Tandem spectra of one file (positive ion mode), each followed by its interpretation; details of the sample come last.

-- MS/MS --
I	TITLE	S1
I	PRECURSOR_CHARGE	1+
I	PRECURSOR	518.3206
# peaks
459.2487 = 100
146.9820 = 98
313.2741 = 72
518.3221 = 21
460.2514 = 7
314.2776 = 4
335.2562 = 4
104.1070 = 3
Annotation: Tentatively the lipid LPC 16:0 (C24H50NO7P, [M+Na]+). Retention 7.2 min.
Peak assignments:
146.9820: C2H5NaO4P+
313.2741: C19H37O3+
459.2487: C21H41NaO7P+ (C3H9N lost)
518.3221: C24H50NNaO7P+ (precursor)

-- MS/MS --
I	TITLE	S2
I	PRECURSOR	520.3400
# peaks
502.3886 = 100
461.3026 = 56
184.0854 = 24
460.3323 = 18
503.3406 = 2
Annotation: Best ion formula, uncertain: C26H51NO7P+. This scan alone may not settle the call. Some main peaks are unassigned, so the spectrum may be mixed. Retention 7.2 min.

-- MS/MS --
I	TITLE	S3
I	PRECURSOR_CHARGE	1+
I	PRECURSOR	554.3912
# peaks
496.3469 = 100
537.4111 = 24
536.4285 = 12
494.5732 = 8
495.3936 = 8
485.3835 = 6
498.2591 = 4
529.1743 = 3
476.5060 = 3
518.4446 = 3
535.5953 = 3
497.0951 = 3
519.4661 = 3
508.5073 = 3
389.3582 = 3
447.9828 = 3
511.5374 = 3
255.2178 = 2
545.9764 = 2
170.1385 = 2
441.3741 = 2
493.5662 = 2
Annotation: Best ion formula, uncertain: C26H57N3O7P+. This scan alone may not settle the call. Retention 7.3 min.

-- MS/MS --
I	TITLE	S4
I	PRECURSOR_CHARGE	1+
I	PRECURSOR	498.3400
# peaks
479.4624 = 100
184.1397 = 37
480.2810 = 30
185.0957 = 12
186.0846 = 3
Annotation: Best ion formula, uncertain: C27H48NO7+. This scan alone may not settle the call. Some main peaks are unassigned, so the spectrum may be mixed. Retention 7.5 min.

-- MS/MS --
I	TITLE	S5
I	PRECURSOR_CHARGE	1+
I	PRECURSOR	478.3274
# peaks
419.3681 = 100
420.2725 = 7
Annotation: Best ion formula, uncertain: C24H49NO6P+. Retention 7.5 min.

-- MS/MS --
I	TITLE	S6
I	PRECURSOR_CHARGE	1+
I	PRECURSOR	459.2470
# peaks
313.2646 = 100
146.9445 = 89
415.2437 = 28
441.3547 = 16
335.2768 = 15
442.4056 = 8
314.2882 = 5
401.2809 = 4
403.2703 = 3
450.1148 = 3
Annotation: Likely formula C21H41O7P ([M+Na]+, ion C21H41NaO7P+). This scan alone may not settle the call. Retention 7.6 min.
Peak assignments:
146.9445: CHNaO5P+
Structure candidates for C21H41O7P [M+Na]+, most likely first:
C=COP(=O)(O)OCC(O)COC(=O)CCCCCCCCCCCCCCC, p=0.18
CCCCCCCCCCCCCCCC(=O)OCC(O)COP1(=O)OCCO1 (in silico), p=0.07
not listed, p=0.75

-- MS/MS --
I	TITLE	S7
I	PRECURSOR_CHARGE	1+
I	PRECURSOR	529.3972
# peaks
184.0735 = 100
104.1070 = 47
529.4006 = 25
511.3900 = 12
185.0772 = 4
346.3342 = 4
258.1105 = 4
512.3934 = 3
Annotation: Precursor loses H2O to 511.3900. Tentative formulas, best first: C25H58N2O7P+ 0.57; C30H54N2NaO4+ 0.14. If C25H58N2O7P+: fragment formulas: 511.3900 C25H56N2O6P+, 184.0735 C5H15NO4P+, 104.1070 C5H14NO+. Retention 7.6 min.

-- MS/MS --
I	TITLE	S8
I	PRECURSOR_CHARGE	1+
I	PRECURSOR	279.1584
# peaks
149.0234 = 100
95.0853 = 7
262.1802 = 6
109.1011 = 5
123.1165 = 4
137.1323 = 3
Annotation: [M+H]+ of C16H22O4; a weak lead is Dibutyl phthalate, CCCCOC(=O)c1ccccc1C(=O)OCCCC or something close to it. Class: Benzene and substituted derivatives. Retention 7.7 min.
Peak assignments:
95.0853: C7H11+
109.1011: C8H13+
149.0234: C8H5O3+
Structure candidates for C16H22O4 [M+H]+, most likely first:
Dibutyl phthalate, CCCCOC(=O)c1ccccc1C(=O)OCCCC, p=0.51
Diisobutyl phthalate, CC(C)COC(=O)c1ccccc1C(=O)OCC(C)C, p=0.07
MEHP, CCCCC(CC)COC(=O)c1ccccc1C(=O)O, p=0.05
not listed, p=0.37

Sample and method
Instrument: LTQ Velos ETD
Run type: pooled QC
Method: LC-MS/MS lipidomics positive mode
Title: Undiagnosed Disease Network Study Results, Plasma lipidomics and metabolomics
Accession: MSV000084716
